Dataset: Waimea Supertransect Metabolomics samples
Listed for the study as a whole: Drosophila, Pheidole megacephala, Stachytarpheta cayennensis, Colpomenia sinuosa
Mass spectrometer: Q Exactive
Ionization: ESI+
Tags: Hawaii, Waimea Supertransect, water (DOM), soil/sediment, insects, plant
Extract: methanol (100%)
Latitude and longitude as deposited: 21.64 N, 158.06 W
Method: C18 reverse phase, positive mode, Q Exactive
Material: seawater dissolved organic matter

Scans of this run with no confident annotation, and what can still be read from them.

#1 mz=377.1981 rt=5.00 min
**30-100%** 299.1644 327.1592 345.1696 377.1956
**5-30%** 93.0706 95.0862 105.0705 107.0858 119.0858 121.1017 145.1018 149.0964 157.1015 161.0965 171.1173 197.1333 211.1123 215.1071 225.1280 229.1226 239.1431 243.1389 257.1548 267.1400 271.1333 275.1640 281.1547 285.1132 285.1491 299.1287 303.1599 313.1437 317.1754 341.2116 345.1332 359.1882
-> Ion C21H29O6+, likely [M+H]+ of C21H28O6; structure open. Class: Prenol lipids. (p = 0.86).
Peak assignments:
  93.0706 = C7H9+
  95.0862 = C7H11+
  105.0705 = C8H9+
  107.0858 = C8H11+
  119.0858 = C9H11+
  121.1017 = C9H13+
  145.1018 = C11H13+
  149.0964 = C10H13O+
  157.1015 = C12H13+
  161.0965 = C11H13O+
  171.1173 = C13H15+
  197.1333 = C15H17+
  211.1123 = C15H15O+
  215.1071 = C14H15O2+
  225.1280 = C16H17O+
  229.1226 = C15H17O2+
  239.1431 = C17H19O+
  243.1389 = C16H19O2+
  257.1548 = C17H21O2+
  267.1400 = C18H19O2+
  271.1333 = C17H19O3+
  275.1640 = C17H23O3+
  281.1547 = C19H21O2+ loss of C2H8O4
  285.1491 = C18H21O3+ loss of C3H8O3
  299.1287 = C18H19O4+ loss of C3H10O2
  299.1644 = C19H23O3+ loss of C2H6O3
  303.1599 = C18H23O4+ loss of C3H6O2
  313.1437 = C19H21O4+ loss of C2H8O2
  317.1754 = C19H25O4+ loss of C2H4O2
  327.1592 = C20H23O4+ loss of CH6O2
  345.1696 = C20H25O5+ loss of CH4O
  359.1882 = C21H27O5+ loss of H2O
  377.1956 = C21H29O6+ (precursor)

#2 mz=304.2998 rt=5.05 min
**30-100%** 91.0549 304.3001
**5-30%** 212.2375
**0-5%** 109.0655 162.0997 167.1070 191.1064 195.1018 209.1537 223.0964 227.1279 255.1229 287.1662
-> The ion is C21H38N+. Class: Benzene and substituted derivatives. A better scan would help confirm this. (p = 0.98).
Peak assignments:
  91.0549 = C7H7+
  212.2375 = C14H30N+ loss of C7H8
  304.3001 = C21H38N+ (precursor)

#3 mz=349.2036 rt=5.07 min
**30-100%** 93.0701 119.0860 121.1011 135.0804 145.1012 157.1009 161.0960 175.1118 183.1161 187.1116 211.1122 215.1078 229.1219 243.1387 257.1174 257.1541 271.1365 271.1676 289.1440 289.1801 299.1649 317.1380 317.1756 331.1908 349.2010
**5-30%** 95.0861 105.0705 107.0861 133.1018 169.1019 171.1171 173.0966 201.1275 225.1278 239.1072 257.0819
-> The ion is C20H29O5+. (p = 1.00).
Peak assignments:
  93.0701 = C7H9+
  95.0861 = C7H11+
  105.0705 = C8H9+
  107.0861 = C8H11+
  119.0860 = C9H11+
  121.1011 = C9H13+
  133.1018 = C10H13+
  135.0804 = C9H11O+
  145.1012 = C11H13+
  157.1009 = C12H13+
  161.0960 = C11H13O+
  169.1019 = C13H13+
  171.1171 = C13H15+
  173.0966 = C12H13O+
  175.1118 = C12H15O+
  187.1116 = C13H15O+
  201.1275 = C14H17O+
  215.1078 = C14H15O2+
  229.1219 = C15H17O2+
  243.1387 = C16H19O2+
  257.1541 = C17H21O2+ loss of C3H8O3
  289.1440 = C17H21O4+ loss of C3H8O
  289.1801 = C18H25O3+ loss of C2H4O2
  299.1649 = C19H23O3+ loss of CH6O2
  317.1756 = C19H25O4+ loss of CH4O
  331.1908 = C20H27O4+ loss of H2O
  349.2010 = C20H29O5+ (precursor)

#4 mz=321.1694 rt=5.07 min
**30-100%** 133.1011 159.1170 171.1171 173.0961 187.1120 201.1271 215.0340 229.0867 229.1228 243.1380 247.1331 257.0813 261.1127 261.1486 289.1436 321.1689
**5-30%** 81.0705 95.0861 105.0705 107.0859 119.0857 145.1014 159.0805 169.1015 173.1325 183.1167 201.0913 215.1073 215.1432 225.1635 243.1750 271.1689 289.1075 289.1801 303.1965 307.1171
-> Ion C18H25O5+, likely [M+H]+ of C18H24O5; structure open. A better scan would help confirm this. (p = 0.82).
Peak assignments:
  81.0705 = C6H9+
  95.0861 = C7H11+
  105.0705 = C8H9+
  107.0859 = C8H11+
  119.0857 = C9H11+
  133.1011 = C10H13+
  145.1014 = C11H13+
  159.0805 = C11H11O+
  159.1170 = C12H15+
  169.1015 = C13H13+
  171.1171 = C13H15+
  173.0961 = C12H13O+
  173.1325 = C13H17+
  183.1167 = C14H15+
  187.1120 = C13H15O+
  201.0913 = C13H13O2+
  201.1271 = C14H17O+
  215.1073 = C14H15O2+
  215.1432 = C15H19O+
  225.1635 = C17H21+ loss of CH4O5
  229.1228 = C15H17O2+ loss of C3H8O3
  243.1380 = C16H19O2+ loss of C2H6O3
  243.1750 = C17H23O+ loss of CH2O4
  247.1331 = C15H19O3+ loss of C3H6O2
  261.1127 = C15H17O4+ loss of C3H8O
  261.1486 = C16H21O3+ loss of C2H4O2
  289.1436 = C17H21O4+ loss of CH4O
  321.1689 = C18H25O5+ (precursor)

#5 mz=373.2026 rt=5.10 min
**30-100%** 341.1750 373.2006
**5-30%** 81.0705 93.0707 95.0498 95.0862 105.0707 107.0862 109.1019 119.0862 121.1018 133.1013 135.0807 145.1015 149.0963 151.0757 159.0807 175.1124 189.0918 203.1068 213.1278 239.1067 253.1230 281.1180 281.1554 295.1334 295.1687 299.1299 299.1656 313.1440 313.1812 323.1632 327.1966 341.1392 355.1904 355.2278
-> Best ion formula, uncertain: C22H29O5+. (p = 0.83).
Peak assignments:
  81.0705 = C6H9+
  93.0707 = C7H9+
  95.0498 = C6H7O+
  95.0862 = C7H11+
  105.0707 = C8H9+
  107.0862 = C8H11+
  109.1019 = C8H13+
  119.0862 = C9H11+
  121.1018 = C9H13+
  133.1013 = C10H13+
  135.0807 = C9H11O+
  145.1015 = C11H13+
  149.0963 = C10H13O+
  151.0757 = C9H11O2+
  159.0807 = C11H11O+
  175.1124 = C12H15O+
  189.0918 = C12H13O2+
  203.1068 = C13H15O2+
  213.1278 = C15H17O+
  239.1067 = C16H15O2+
  253.1230 = C17H17O2+
  281.1554 = C19H21O2+ loss of C3H8O3
  295.1334 = C19H19O3+ loss of C3H10O2
  295.1687 = C20H23O2+ loss of C2H6O3
  299.1299 = C18H19O4+ loss of C4H10O
  299.1656 = C19H23O3+ loss of C3H6O2
  313.1440 = C19H21O4+ loss of C3H8O
  313.1812 = C20H25O3+ loss of C2H4O2
  327.1966 = C21H27O3+ loss of CH2O2
  341.1750 = C21H25O4+ loss of CH4O
  355.1904 = C22H27O4+ loss of H2O
  373.2006 = C22H29O5+ (precursor)

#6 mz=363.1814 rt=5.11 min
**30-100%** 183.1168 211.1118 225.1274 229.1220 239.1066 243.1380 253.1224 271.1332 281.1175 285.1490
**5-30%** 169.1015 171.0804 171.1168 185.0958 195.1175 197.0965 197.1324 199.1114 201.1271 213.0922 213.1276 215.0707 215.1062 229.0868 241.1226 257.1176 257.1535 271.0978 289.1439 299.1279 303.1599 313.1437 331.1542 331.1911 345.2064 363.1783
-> Ion C20H27O6+, likely [M+H]+ of C20H26O6; structure open. (p = 0.82).
Peak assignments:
  169.1015 = C13H13+
  171.0804 = C12H11O+
  171.1168 = C13H15+
  183.1168 = C14H15+
  185.0958 = C13H13O+
  195.1175 = C15H15+
  197.0965 = C14H13O+
  197.1324 = C15H17+
  199.1114 = C14H15O+
  201.1271 = C14H17O+
  211.1118 = C15H15O+
  213.0922 = C14H13O2+
  213.1276 = C15H17O+
  215.0707 = C13H11O3+
  215.1062 = C14H15O2+
  225.1274 = C16H17O+
  229.0868 = C14H13O3+
  229.1220 = C15H17O2+
  241.1226 = C16H17O2+
  243.1380 = C16H19O2+
  253.1224 = C17H17O2+
  257.1176 = C16H17O3+
  257.1535 = C17H21O2+
  271.1332 = C17H19O3+ loss of C3H8O3
  281.1175 = C18H17O3+ loss of C2H10O3
  285.1490 = C18H21O3+ loss of C2H6O3
  289.1439 = C17H21O4+ loss of C3H6O2
  299.1279 = C18H19O4+ loss of C2H8O2
  303.1599 = C18H23O4+ loss of C2H4O2
  313.1437 = C19H21O4+ loss of CH6O2
  331.1542 = C19H23O5+ loss of CH4O
  363.1783 = C20H27O6+ (precursor)

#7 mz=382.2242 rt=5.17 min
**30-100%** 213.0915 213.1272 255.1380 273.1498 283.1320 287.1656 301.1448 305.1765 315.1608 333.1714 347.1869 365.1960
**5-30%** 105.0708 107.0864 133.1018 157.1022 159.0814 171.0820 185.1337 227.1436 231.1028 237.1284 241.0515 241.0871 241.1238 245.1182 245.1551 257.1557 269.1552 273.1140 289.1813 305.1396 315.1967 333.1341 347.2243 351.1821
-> Ion C20H32NO6+, likely [M+NH4]+ of C20H28O6; structure open. A better scan would help confirm this. (p = 0.86).
Peak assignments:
  105.0708 = C8H9+
  107.0864 = C8H11+
  133.1018 = C10H13+
  157.1022 = C12H13+
  159.0814 = C11H11O+
  171.0820 = C12H11O+
  185.1337 = C14H17+
  237.1284 = C17H17O+
  245.1551 = C16H21O2+
  255.1380 = C17H19O2+
  257.1557 = C17H21O2+
  269.1552 = C18H21O2+
  273.1498 = C17H21O3+
  287.1656 = C18H23O3+ loss of C2H9NO3
  289.1813 = C18H25O3+ loss of C2H7NO3
  301.1448 = C18H21O4+ loss of C2H11NO2
  305.1396 = C17H21O5+ loss of C3H11NO
  305.1765 = C18H25O4+ loss of C2H7NO2
  315.1608 = C19H23O4+ loss of CH9NO2
  333.1714 = C19H25O5+ loss of CH7NO
  347.1869 = C20H27O5+ loss of H2O + NH3
  351.1821 = C19H27O6+ loss of CH5N
  365.1960 = C20H29O6+ loss of NH3

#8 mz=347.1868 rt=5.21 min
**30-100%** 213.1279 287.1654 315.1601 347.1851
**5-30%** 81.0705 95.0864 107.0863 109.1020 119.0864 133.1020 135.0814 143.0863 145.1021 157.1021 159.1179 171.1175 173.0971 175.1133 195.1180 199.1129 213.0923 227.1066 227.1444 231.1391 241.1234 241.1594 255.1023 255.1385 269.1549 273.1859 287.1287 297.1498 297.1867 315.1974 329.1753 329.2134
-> The ion is C20H27O5+. A better scan would help confirm this. (p = 0.97).
Peak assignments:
  81.0705 = C6H9+
  95.0864 = C7H11+
  107.0863 = C8H11+
  109.1020 = C8H13+
  119.0864 = C9H11+
  133.1020 = C10H13+
  135.0814 = C9H11O+
  143.0863 = C11H11+
  145.1021 = C11H13+
  157.1021 = C12H13+
  159.1179 = C12H15+
  171.1175 = C13H15+
  173.0971 = C12H13O+
  175.1133 = C12H15O+
  195.1180 = C15H15+
  199.1129 = C14H15O+
  213.0923 = C14H13O2+
  213.1279 = C15H17O+
  227.1066 = C15H15O2+
  227.1444 = C16H19O+
  231.1391 = C15H19O2+
  241.1234 = C16H17O2+
  241.1594 = C17H21O+
  255.1385 = C17H19O2+ loss of C3H8O3
  269.1549 = C18H21O2+ loss of C2H6O3
  273.1859 = C18H25O2+ loss of C2H2O3
  287.1287 = C17H19O4+ loss of C3H8O
  287.1654 = C18H23O3+ loss of C2H4O2
  297.1498 = C19H21O3+ loss of CH6O2
  315.1601 = C19H23O4+ loss of CH4O
  329.1753 = C20H25O4+ loss of H2O
  347.1851 = C20H27O5+ (precursor)

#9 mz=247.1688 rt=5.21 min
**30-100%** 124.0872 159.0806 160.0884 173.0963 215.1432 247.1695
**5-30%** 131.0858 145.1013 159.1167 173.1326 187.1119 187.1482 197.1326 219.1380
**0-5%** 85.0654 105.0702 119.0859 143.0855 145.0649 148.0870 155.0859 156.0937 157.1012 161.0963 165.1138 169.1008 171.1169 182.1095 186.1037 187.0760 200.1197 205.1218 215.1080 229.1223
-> The ion is C16H23O2+. (p = 0.99).
Peak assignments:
  131.0858 = C10H11+
  145.0649 = C10H9O+
  145.1013 = C11H13+
  157.1012 = C12H13+ loss of C4H10O2
  159.0806 = C11H11O+ loss of C5H12O
  159.1167 = C12H15+ loss of C4H8O2
  160.0884 = C11H12O+•
  173.0963 = C12H13O+ loss of C4H10O
  173.1326 = C13H17+ loss of C3H6O2
  187.1119 = C13H15O+ loss of C3H8O
  187.1482 = C14H19+ loss of C2H4O2
  197.1326 = C15H17+ loss of CH6O2
  215.1432 = C15H19O+ loss of CH4O
  219.1380 = C14H19O2+ loss of C2H4
  247.1695 = C16H23O2+ (precursor)

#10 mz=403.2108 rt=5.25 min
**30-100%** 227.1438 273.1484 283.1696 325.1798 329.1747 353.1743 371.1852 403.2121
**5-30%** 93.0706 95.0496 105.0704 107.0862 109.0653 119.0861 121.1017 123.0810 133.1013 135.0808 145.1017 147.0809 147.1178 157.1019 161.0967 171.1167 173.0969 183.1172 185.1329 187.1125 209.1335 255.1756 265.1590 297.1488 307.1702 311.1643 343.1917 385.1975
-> The ion is C23H31O6+. A better scan would help confirm this. (p = 0.96).
Peak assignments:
  93.0706 = C7H9+
  95.0496 = C6H7O+
  105.0704 = C8H9+
  107.0862 = C8H11+
  109.0653 = C7H9O+
  119.0861 = C9H11+
  121.1017 = C9H13+
  123.0810 = C8H11O+
  133.1013 = C10H13+
  135.0808 = C9H11O+
  145.1017 = C11H13+
  147.0809 = C10H11O+
  147.1178 = C11H15+
  157.1019 = C12H13+
  161.0967 = C11H13O+
  171.1167 = C13H15+
  173.0969 = C12H13O+
  183.1172 = C14H15+
  185.1329 = C14H17+
  187.1125 = C13H15O+
  209.1335 = C16H17+
  227.1438 = C16H19O+
  255.1756 = C18H23O+
  265.1590 = C19H21O+
  273.1484 = C17H21O3+
  283.1696 = C19H23O2+
  297.1488 = C19H21O3+
  307.1702 = C21H23O2+ loss of C2H8O4
  311.1643 = C20H23O3+ loss of C3H8O3
  325.1798 = C21H25O3+ loss of C2H6O3
  329.1747 = C20H25O4+ loss of C3H6O2
  343.1917 = C21H27O4+ loss of C2H4O2
  353.1743 = C22H25O4+ loss of CH6O2
  371.1852 = C22H27O5+ loss of CH4O
  403.2121 = C23H31O6+ (precursor)

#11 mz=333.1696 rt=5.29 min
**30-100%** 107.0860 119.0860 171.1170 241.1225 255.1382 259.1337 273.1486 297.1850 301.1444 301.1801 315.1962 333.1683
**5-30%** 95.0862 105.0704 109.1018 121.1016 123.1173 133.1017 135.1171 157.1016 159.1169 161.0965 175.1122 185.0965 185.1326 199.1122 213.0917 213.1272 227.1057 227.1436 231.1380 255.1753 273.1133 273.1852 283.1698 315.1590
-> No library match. Formula: undetermined. Neutral losses: H2O to 315.1590, CH4O to 301.1444, C2H4O2 to 273.1486, C6H10O5 to 171.1170. By mass alone: 171.1170 C13H15+, 159.1169 C12H15+, 157.1016 C12H13+, 135.1171 C10H15+, 133.1017 C10H13+, 123.1173 C9H15+, 121.1016 C9H13+, 119.0860 C9H11+, 109.1018 C8H13+, 107.0860 C8H11+, 105.0704 C8H9+, 95.0862 C7H11+.

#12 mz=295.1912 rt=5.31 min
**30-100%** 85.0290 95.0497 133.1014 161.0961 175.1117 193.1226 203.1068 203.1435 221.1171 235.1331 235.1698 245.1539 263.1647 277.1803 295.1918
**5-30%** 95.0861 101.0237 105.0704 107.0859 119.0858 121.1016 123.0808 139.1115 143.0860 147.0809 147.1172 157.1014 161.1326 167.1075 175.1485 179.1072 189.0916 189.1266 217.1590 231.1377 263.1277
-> The ion is C17H27O4+. A better scan would help confirm this. (p = 0.94).
Peak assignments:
  85.0290 = C4H5O2+
  95.0497 = C6H7O+
  95.0861 = C7H11+
  101.0237 = C4H5O3+
  105.0704 = C8H9+
  107.0859 = C8H11+
  119.0858 = C9H11+
  121.1016 = C9H13+
  123.0808 = C8H11O+
  133.1014 = C10H13+
  139.1115 = C9H15O+
  143.0860 = C11H11+
  147.0809 = C10H11O+
  147.1172 = C11H15+
  157.1014 = C12H13+
  161.0961 = C11H13O+
  161.1326 = C12H17+
  167.1075 = C10H15O2+
  175.1117 = C12H15O+
  175.1485 = C13H19+
  179.1072 = C11H15O2+
  193.1226 = C12H17O2+
  203.1435 = C14H19O+ loss of C3H8O3
  217.1590 = C15H21O+ loss of C2H6O3
  221.1171 = C13H17O3+ loss of C4H10O
  231.1377 = C15H19O2+ loss of C2H8O2
  235.1331 = C14H19O3+ loss of C3H8O
  235.1698 = C15H23O2+ loss of C2H4O2
  245.1539 = C16H21O2+ loss of CH6O2
  263.1647 = C16H23O3+ loss of CH4O
  277.1803 = C17H25O3+ loss of H2O
  295.1918 = C17H27O4+ (precursor)

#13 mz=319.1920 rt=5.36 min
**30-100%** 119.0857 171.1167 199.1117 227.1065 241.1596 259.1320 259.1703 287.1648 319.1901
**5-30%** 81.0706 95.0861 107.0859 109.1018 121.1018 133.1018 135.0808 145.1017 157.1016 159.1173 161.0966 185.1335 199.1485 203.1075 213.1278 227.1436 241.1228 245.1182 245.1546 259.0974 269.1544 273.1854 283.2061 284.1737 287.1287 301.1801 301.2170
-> The ion is C19H27O4+. (p = 1.00).
Peak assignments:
  81.0706 = C6H9+
  95.0861 = C7H11+
  107.0859 = C8H11+
  109.1018 = C8H13+
  119.0857 = C9H11+
  121.1018 = C9H13+
  133.1018 = C10H13+
  135.0808 = C9H11O+
  145.1017 = C11H13+
  157.1016 = C12H13+
  159.1173 = C12H15+
  161.0966 = C11H13O+
  171.1167 = C13H15+
  185.1335 = C14H17+
  199.1117 = C14H15O+
  199.1485 = C15H19+
  203.1075 = C13H15O2+
  213.1278 = C15H17O+
  227.1436 = C16H19O+ loss of C3H8O3
  241.1228 = C16H17O2+ loss of C3H10O2
  241.1596 = C17H21O+ loss of C2H6O3
  245.1182 = C15H17O3+ loss of C4H10O
  245.1546 = C16H21O2+ loss of C3H6O2
  259.1703 = C17H23O2+ loss of C2H4O2
  269.1544 = C18H21O2+ loss of CH6O2
  273.1854 = C18H25O2+ loss of CH2O2
  287.1648 = C18H23O3+ loss of CH4O
  301.1801 = C19H25O3+ loss of H2O
  319.1901 = C19H27O4+ (precursor)

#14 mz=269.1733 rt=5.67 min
**30-100%** 269.1727
**5-30%** 81.0705 83.0862 109.1015 121.1015 133.1010 151.1120 169.1225
**0-5%** 91.0549 93.0701 95.0861 98.9235 99.0443 105.0704 107.0860 109.0652 119.0862 123.1173 125.0964 135.0803 145.1017 147.1173 149.1318 159.1161 163.1118 173.1327 177.1273 187.1336 191.1445 195.1382 205.1229 209.0983 219.1383 237.1498
-> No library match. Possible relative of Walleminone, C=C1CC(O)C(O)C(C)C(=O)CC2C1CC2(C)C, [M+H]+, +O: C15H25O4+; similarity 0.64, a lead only. Tentative formulas, best first: C15H25O4+ (100% of fragment height). By mass alone: 147.1173 C11H15+, 133.1010 C10H13+, 123.1173 C9H15+, 121.1015 C9H13+, 109.1015 C8H13+, 107.0860 C8H11+, 105.0704 C8H9+, 93.0701 C7H9+, 83.0862 C6H11+.

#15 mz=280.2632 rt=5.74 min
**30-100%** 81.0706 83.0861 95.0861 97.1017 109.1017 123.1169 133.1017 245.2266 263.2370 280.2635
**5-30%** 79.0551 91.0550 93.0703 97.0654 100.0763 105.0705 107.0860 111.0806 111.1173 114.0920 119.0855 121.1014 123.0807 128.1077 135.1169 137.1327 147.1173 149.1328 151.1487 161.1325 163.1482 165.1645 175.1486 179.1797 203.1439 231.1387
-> Likely the lipid FA 18:2 amide (C18H33NO, [M+H]+). (p = 0.78).
Peak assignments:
  79.0551 = C6H7+
  81.0706 = C6H9+
  83.0861 = C6H11+
  91.0550 = C7H7+
  93.0703 = C7H9+
  95.0861 = C7H11+
  97.0654 = C6H9O+
  97.1017 = C7H13+
  100.0763 = C5H10NO+
  105.0705 = C8H9+
  107.0860 = C8H11+
  109.1017 = C8H13+
  111.0806 = C7H11O+
  111.1173 = C8H15+
  114.0920 = C6H12NO+
  119.0855 = C9H11+
  121.1014 = C9H13+
  123.0807 = C8H11O+
  123.1169 = C9H15+
  128.1077 = C7H14NO+
  133.1017 = C10H13+
  135.1169 = C10H15+
  137.1327 = C10H17+
  147.1173 = C11H15+
  149.1328 = C11H17+
  151.1487 = C11H19+
  163.1482 = C12H19+
  165.1645 = C12H21+
  179.1797 = C13H23+
  245.2266 = C18H29+ loss of H2O + NH3
  263.2370 = C18H31O+ loss of NH3
  280.2635 = C18H34NO+ (precursor)

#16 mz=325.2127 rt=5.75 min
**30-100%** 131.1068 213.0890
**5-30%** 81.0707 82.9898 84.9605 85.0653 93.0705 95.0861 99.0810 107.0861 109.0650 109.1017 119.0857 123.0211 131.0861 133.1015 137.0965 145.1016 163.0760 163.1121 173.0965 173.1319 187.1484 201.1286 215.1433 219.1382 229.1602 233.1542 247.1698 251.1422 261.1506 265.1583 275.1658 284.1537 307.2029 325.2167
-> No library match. Tentative formulas, best first: C17H29N2O4+ (87% of fragment height); C15H34O5P+ (75% of fragment height). If right, neutral C17H28N2O4, [M+H]+. If C17H29N2O4+: main product ions: 307.2029 C17H27N2O3+, 261.1506 C16H21O3+, 247.1698 C16H23O2+, 233.1542 C15H21O2+, 229.1602 C16H21O+, 219.1382 C14H19O2+, 215.1433 C15H19O+, 213.0890 C9H13N2O4+, 201.1286 C14H17O+, 187.1484 C14H19+, 173.0965 C12H13O+, 163.1121 C11H15O+, 163.0760 C10H11O2+, 145.1016 C11H13+, 137.0965 C9H13O+, 133.1015 C10H13+, 131.1068 C7H15O2+, 131.0861 C10H11+, 119.0857 C9H11+, 109.1017 C8H13+, 109.0650 C7H9O+, 107.0861 C8H11+, 99.0810 C6H11O+, 95.0861 C7H11+, 93.0705 C7H9+, 85.0653 C5H9O+, 81.0707 C6H9+.
